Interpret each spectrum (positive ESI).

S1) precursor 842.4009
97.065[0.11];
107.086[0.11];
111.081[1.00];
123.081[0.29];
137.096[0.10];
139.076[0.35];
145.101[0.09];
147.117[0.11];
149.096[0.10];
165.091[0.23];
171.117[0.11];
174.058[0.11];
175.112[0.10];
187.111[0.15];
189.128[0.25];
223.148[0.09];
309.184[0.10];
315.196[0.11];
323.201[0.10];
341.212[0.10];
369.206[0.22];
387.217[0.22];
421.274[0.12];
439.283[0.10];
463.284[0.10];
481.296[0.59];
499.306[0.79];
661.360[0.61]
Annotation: Tentative composition C41H64NO15S+. Confidence 0.69. tR 3.1 min.
Fragment ions: 97.065: C6H9O+; 107.086: C8H11+; 111.081: C7H11O+; 123.081: C8H11O+; 137.096: C9H13O+; 139.076: C8H11O2+; 145.101: C11H13+; 147.117: C11H15+; 149.096: C10H13O+; 165.091: C10H13O2+; 171.117: C13H15+; 174.058: C7H12NO2S+; 175.112: C12H15O+; 187.111: C13H15O+; 189.128: C13H17O+; 223.148: C17H19+; 309.184: C21H25O2+; 315.196: C20H27O3+; 323.201: C22H27O2+; 341.212: C22H29O3+; 369.206: C23H29O4+; 387.217: C23H31O5+; 421.274: C28H37O3+; 439.283: C28H39O4+; 463.284: C30H39O4+; 481.296: C30H41O5+; 499.306: C30H43O6+

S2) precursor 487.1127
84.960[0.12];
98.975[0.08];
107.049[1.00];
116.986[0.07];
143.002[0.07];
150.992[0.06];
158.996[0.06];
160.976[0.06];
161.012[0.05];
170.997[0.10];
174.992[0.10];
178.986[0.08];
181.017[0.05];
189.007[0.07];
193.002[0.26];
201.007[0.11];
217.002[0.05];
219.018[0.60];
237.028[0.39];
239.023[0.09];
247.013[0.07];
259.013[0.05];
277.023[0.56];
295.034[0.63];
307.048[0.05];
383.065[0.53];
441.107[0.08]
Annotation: Tentative formulas, best first: C17H29O12P2+ 0.37. By mass alone: 107.049 C7H7O+. tR 1.5 min.

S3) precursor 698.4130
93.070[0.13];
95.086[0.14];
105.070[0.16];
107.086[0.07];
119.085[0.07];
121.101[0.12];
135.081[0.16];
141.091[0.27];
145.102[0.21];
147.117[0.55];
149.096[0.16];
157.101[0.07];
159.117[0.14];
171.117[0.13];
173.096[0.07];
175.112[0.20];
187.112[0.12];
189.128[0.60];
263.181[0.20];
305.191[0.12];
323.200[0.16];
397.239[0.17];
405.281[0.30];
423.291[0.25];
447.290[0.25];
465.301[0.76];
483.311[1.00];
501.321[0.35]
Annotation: The ion is C36H60NO12+. Confidence 0.99. tR 3.3 min.
Fragment ions: 93.070: C7H9+; 95.086: C7H11+; 105.070: C8H9+; 107.086: C8H11+; 119.085: C9H11+; 121.101: C9H13+; 135.081: C9H11O+; 141.091: C8H13O2+; 145.102: C11H13+; 147.117: C11H15+; 149.096: C10H13O+; 157.101: C12H13+; 159.117: C12H15+; 171.117: C13H15+; 173.096: C12H13O+; 175.112: C12H15O+; 187.112: C13H15O+; 189.128: C13H17O+; 263.181: C20H23+; 305.191: C22H25O+; 323.200: C22H27O2+; 501.321: C30H45O6+ (loss of C6H15NO6)

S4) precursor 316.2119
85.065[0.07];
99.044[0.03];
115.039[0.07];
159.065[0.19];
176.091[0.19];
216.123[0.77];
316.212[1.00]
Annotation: [M+H]+ of C16H29NO5; best candidate, uncertain: COC(=O)CCC(=O)OCCN1C(C)(C)CC(O)CC1(C)C. Confidence 0.65. tR 1.4 min.
Candidates for C16H29NO5 [M+H]+, with the chance of each: COC(=O)CCC(=O)OCCN1C(C)(C)CC(O)CC1(C)C 65%; C=C(CC(=O)OC)OOCCN1C(C)(C)CC(O)CC1(C)C 6%; COC(=O)CCC(=O)OCCN1C(C)(C)CCC(O)C1(C)C 3%; something else 26%
Fragment ions: 85.065: C5H9O+; 99.044: C5H7O2+; 115.039: C5H7O3+; 159.065: C7H11O4+ (loss of C9H19NO); 176.091: C7H14NO4+ (loss of C9H16O); 216.123: C10H18NO4+ (loss of C6H12O); 316.212: precursor

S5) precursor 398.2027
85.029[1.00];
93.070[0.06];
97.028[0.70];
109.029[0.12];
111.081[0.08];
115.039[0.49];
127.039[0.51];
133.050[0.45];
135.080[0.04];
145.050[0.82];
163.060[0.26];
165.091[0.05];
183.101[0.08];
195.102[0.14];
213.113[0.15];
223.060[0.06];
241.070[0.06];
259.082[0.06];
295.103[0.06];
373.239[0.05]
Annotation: Tentatively C=C(C)CCOC1OC(COC2OCC(O)C(O)C2O)C(O)C(O)C1O or a related isomer (C16H28O10, [M+NH4]+). Class: Fatty Acyls. Confidence 0.52. tR 1.7 min.
Candidates for C16H28O10 [M+NH4]+, with the chance of each: C=C(C)CCOC1OC(COC2OCC(O)C(O)C2O)C(O)C(O)C1O 8%; C=C(C)CCOC1OC(COC2OC(CO)C(O)C2O)C(O)C(O)C1O 5%; CCC=CCOC1OC(COC2OCC(O)C(O)C2O)C(O)C(O)C1O 5%; something else 82%
Fragment ions: 85.029: C4H5O2+; 93.070: C7H9+; 97.028: C5H5O2+; 109.029: C6H5O2+; 111.081: C7H11O+; 115.039: C5H7O3+; 127.039: C6H7O3+; 133.050: C5H9O4+; 135.080: C9H11O+; 145.050: C6H9O4+; 163.060: C6H11O5+; 165.091: C10H13O2+; 183.101: C10H15O3+; 195.102: C11H15O3+; 213.113: C11H17O4+ (loss of C5H15NO6); 295.103: C11H19O9+ (loss of C5H13NO)

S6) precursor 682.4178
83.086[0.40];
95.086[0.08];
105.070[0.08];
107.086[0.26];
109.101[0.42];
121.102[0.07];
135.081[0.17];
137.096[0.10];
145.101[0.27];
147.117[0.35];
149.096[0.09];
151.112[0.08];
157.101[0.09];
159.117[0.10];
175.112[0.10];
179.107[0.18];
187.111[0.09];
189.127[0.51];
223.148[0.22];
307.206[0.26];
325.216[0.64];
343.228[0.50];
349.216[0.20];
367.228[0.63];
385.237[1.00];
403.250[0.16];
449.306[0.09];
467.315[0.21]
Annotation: Likely formula C36H56O11 ([M+NH4]+, ion C36H60NO11+). Class: Steroids and steroid derivatives. This scan alone may not settle the call. Confidence 0.93. tR 3.3 min.
Fragment ions: 83.086: C6H11+; 95.086: C7H11+; 105.070: C8H9+; 107.086: C8H11+; 109.101: C8H13+; 121.102: C9H13+; 135.081: C9H11O+; 137.096: C9H13O+; 145.101: C11H13+; 147.117: C11H15+; 149.096: C10H13O+; 151.112: C10H15O+; 157.101: C12H13+; 159.117: C12H15+; 175.112: C12H15O+; 179.107: C11H15O2+; 187.111: C13H15O+; 189.127: C13H17O+; 223.148: C17H19+; 307.206: C22H27O+; 325.216: C22H29O2+; 343.228: C22H31O3+; 349.216: C24H29O2+; 367.228: C24H31O3+; 385.237: C24H33O4+; 403.250: C24H35O5+

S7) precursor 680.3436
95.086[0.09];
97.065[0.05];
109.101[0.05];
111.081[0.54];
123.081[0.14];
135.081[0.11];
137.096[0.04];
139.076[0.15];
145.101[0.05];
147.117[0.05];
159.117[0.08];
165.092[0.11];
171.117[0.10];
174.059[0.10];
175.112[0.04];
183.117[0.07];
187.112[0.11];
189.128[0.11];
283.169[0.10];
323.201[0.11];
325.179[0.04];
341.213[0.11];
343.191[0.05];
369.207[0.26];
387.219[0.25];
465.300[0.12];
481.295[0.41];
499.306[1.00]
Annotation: Tentative formulas, best first: C38H50NO10+ 0.45. By mass alone: 171.117 C13H15+, 165.092 C10H13O2+, 159.117 C12H15+, 135.081 C9H11O+, 123.081 C8H11O+, 111.081 C7H11O+, 109.101 C8H13+, 97.065 C6H9O+, 95.086 C7H11+. tR 3.4 min.

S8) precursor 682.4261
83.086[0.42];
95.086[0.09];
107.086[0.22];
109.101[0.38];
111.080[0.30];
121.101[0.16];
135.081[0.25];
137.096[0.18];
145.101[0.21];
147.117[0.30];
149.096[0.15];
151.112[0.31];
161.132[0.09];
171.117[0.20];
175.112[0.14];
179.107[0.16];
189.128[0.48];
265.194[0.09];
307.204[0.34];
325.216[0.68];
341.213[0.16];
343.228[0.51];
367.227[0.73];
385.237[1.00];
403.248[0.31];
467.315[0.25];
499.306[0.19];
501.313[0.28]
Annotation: By mass alone: 171.117 C13H15+, 161.132 C12H17+, 151.112 C10H15O+, 149.096 C10H13O+, 147.117 C11H15+, 145.101 C11H13+, 137.096 C9H13O+, 135.081 C9H11O+, 121.101 C9H13+, 111.080 C7H11O+, 109.101 C8H13+, 107.086 C8H11+, 95.086 C7H11+, 83.086 C6H11+. tR 3.4 min.

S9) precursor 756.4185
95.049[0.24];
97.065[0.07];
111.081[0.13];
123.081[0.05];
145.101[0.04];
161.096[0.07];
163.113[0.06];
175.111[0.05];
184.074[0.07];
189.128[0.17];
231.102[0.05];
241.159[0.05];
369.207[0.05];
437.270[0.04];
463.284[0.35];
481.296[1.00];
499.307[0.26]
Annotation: Tentative composition C38H62NO14+. tR 3.3 min.

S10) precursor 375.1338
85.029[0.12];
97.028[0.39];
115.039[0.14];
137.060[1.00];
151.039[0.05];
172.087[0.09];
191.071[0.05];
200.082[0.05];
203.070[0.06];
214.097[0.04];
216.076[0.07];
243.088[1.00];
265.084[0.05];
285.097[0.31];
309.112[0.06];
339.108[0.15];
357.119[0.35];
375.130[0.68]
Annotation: Tentative formulas, best first: C15H16FN8O3+ 0.77; C14H23N4O6S+ 0.23. If right, neutral C15H15FN8O3, [M+H]+. Under C15H16FN8O3+: assigned ions: 309.112 C12H14FN6O3+, 216.076 C11H10N3O2+, 214.097 C12H12N3O+, 200.082 C11H10N3O+, 172.087 C10H10N3+, 151.039 C8H7O3+, 137.060 C8H9O2+, 115.039 C5H7O3+, 97.028 C5H5O2+, 85.029 C4H5O2+. tR 2.1 min.

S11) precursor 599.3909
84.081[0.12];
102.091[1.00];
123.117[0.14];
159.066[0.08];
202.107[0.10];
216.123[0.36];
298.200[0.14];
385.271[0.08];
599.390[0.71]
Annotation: Tentative formulas, best first: C31H55N2O9+ 0.55. Under C31H55N2O9+: fragments: 385.271 C20H37N2O5+, 216.123 C10H18NO4+, 202.107 C9H16NO4+, 159.066 C7H11O4+, 123.117 C9H15+, 102.091 C5H12NO+, 84.081 C5H10N+. tR 2.2 min.

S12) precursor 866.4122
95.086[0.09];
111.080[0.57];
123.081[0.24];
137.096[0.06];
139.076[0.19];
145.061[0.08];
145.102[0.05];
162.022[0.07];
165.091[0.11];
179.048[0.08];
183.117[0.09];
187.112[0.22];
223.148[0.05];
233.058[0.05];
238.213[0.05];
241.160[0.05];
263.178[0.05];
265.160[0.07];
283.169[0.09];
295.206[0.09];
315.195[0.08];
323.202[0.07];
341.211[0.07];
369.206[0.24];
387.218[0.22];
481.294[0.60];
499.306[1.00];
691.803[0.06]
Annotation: Tentative composition C42H64N3O14S+. Confidence 0.61. tR 3.4 min.
Candidates for C42H63N3O14S [M+H]+, with the chance of each: CC(=O)OC(C)(C)C(CC(=O)C(C)(O)C1C(O)CC2(C)C3CC=C4C(CC(O)C(=O)C4(C)C)C3(C)C(=O)CC12C)SCC(NC(=O)CCC(N)C(=O)O)C(=O)NCC(=O)O (in silico) 15%; something else 85%
Fragment ions: 95.086: C7H11+; 111.080: C7H11O+; 123.081: C8H11O+; 137.096: C9H13O+; 139.076: C8H11O2+; 145.061: C5H9N2O3+; 145.102: C11H13+; 162.022: C5H8NO3S+; 165.091: C10H13O2+; 183.117: C14H15+; 187.112: C13H15O+; 263.178: C12H27N2O2S+; 265.160: C19H21O+; 315.195: C20H27O3+

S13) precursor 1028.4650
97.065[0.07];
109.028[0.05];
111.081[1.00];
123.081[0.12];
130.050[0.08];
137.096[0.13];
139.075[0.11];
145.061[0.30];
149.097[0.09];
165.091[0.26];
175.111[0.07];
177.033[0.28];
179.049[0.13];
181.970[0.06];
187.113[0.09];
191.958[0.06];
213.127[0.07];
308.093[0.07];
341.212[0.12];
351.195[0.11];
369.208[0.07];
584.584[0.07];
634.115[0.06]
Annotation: By mass alone: 149.097 C10H13O+, 145.061 C5H9N2O3+, 137.096 C9H13O+, 130.050 C5H8NO3+, 123.081 C8H11O+, 111.081 C7H11O+, 109.028 C6H5O2+, 97.065 C6H9O+. tR 2.7 min.

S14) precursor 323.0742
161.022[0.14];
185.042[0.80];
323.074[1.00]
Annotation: Likely formula C13H16O8 ([M+Na]+, ion C13H16NaO8+). Confidence 0.73. tR 0.8 min.
Candidates for C13H16O8 [M+Na]+, with the chance of each: Benzoic acid + 1O, O-Hex, O=C(O)c1ccccc1OC1OC(CO)C(O)C(O)C1O 24%; 1-(4-Hydroxybenzoyl)glucose, O=C(OC1OC(CO)C(O)C(O)C1O)c1ccc(O)cc1 14%; O=C(O)c1cccc(OC2OC(CO)C(O)C(O)C2O)c1 12%; glucosyl salicylate, O=C(OC1OC(CO)C(O)C(O)C1O)c1ccccc1O 7%; something else 43%
Fragment ions: 161.022: C7H6NaO3+ (loss of C6H10O5); 185.042: C6H10NaO5+ (loss of C7H6O3); 323.074: precursor

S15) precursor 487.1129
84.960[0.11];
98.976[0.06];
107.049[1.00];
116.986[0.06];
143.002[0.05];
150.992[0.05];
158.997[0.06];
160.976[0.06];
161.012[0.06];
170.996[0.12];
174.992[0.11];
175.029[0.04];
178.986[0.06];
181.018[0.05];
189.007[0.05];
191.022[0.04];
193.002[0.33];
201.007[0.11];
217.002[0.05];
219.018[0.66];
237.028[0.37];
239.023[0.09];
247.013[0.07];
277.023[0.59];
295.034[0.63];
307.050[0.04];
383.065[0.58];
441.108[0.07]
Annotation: Tentative formulas, best first: C18H23N4O10S+ 0.35. By mass alone: 107.049 C7H7O+. tR 1.6 min.

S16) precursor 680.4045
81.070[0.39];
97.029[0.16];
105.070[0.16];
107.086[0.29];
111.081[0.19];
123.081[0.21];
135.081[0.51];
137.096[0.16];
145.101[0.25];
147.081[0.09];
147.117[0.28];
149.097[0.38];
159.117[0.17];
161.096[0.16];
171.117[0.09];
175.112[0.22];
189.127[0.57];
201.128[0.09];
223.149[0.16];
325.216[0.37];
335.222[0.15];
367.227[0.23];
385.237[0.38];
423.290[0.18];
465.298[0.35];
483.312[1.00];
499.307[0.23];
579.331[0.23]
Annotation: Likely formula C36H54O11 ([M+NH4]+, ion C36H58NO11+). This scan alone may not settle the call. Confidence 0.82. tR 3.0 min.
Fragment ions: 81.070: C6H9+; 97.029: C5H5O2+; 105.070: C8H9+; 107.086: C8H11+; 111.081: C7H11O+; 123.081: C8H11O+; 135.081: C9H11O+; 137.096: C9H13O+; 145.101: C11H13+; 147.081: C10H11O+; 147.117: C11H15+; 149.097: C10H13O+; 159.117: C12H15+; 161.096: C11H13O+; 171.117: C13H15+; 175.112: C12H15O+; 189.127: C13H17O+; 201.128: C14H17O+; 223.149: C17H19+; 325.216: C22H29O2+; 335.222: C20H31O4+; 367.227: C24H31O3+; 385.237: C24H33O4+; 423.290: C28H39O3+; 483.312: C30H43O5+ (loss of C6H15NO6); 499.307: C30H43O6+ (loss of C6H15NO5); 579.331: C35H47O7+ (loss of CH11NO4)

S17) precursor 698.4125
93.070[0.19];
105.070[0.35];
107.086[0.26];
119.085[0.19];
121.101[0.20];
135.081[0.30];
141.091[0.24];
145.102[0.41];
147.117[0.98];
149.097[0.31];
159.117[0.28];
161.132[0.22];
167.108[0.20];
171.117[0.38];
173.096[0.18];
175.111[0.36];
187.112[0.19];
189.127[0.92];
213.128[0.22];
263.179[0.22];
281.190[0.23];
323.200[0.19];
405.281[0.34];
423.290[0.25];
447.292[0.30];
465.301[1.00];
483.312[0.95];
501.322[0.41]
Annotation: The ion is C36H60NO12+. Confidence 0.99. tR 3.0 min.
Fragment ions: 93.070: C7H9+; 105.070: C8H9+; 107.086: C8H11+; 119.085: C9H11+; 121.101: C9H13+; 135.081: C9H11O+; 141.091: C8H13O2+; 145.102: C11H13+; 147.117: C11H15+; 149.097: C10H13O+; 159.117: C12H15+; 161.132: C12H17+; 167.108: C10H15O2+; 171.117: C13H15+; 173.096: C12H13O+; 175.111: C12H15O+; 187.112: C13H15O+; 189.127: C13H17O+; 213.128: C15H17O+; 263.179: C20H23+; 281.190: C20H25O+; 323.200: C22H27O2+; 501.322: C30H45O6+ (loss of C6H15NO6)

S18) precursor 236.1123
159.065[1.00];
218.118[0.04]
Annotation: [M+NH4]+ of C9H14O6; best candidate, uncertain: triacetin, CC(=O)OCC(COC(C)=O)OC(C)=O. Confidence 0.54. tR 0.7 min.
Candidates for C9H14O6 [M+NH4]+, with the chance of each: triacetin, CC(=O)OCC(COC(C)=O)OC(C)=O 54%; 1,1-diacetyloxypropan-2-yl acetate, CC(=O)OC(C)C(OC(C)=O)OC(C)=O 4%; something else 42%
Fragment ions: 159.065: C7H11O4+ (loss of C2H7NO2)

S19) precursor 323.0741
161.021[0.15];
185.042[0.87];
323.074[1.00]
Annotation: Likely formula C13H16O8 ([M+Na]+, ion C13H16NaO8+). Confidence 0.74. tR 0.7 min.
Candidates for C13H16O8 [M+Na]+, with the chance of each: 1-(4-Hydroxybenzoyl)glucose, O=C(OC1OC(CO)C(O)C(O)C1O)c1ccc(O)cc1 6%; Benzoic acid + 1O, O-Hex, O=C(O)c1ccccc1OC1OC(CO)C(O)C(O)C1O 5%; O=C(O)c1cccc(OC2OC(CO)C(O)C(O)C2O)c1 4%; glucosyl salicylate, O=C(OC1OC(CO)C(O)C(O)C1O)c1ccccc1O 3%; something else 82%
Fragment ions: 161.021: C7H6NaO3+ (loss of C6H10O5); 185.042: C6H10NaO5+ (loss of C7H6O3); 323.074: precursor

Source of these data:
Organism or sample type: Cucumis melo
Mass spectrometer: Q Exactive
Material: root
Treatment: Pseudomonas 1606 and 3610 together
Study: bacterized plants
